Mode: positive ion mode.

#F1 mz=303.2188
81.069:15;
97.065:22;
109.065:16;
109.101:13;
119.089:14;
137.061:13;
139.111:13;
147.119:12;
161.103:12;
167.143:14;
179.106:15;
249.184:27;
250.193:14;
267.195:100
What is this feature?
Fragments with one fitting formula: 109.101 C8H13+, 81.069 C6H9+. Tentative formulas, best first: C16H31O5+, score 0.21. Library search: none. It comes off at 4.2 min.

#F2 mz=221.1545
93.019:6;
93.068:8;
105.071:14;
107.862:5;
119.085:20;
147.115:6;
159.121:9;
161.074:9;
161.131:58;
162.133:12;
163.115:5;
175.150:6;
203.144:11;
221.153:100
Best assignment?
Composition C14H21O2+; not identified further. It comes off at 4.1 min.

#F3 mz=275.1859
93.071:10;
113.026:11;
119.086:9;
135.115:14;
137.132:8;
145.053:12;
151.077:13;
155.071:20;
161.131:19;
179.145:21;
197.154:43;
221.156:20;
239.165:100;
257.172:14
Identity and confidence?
Composition C14H27O5+; not identified further. It comes off at 3.9 min.

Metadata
Species: Homo sapiens
MS platform: maXis
Study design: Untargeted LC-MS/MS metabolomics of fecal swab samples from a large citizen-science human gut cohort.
Material: feces
Clinical group: unhealthy (not otherwise specified)
Extract: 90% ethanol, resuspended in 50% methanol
Study: AmericanGut3K dataset
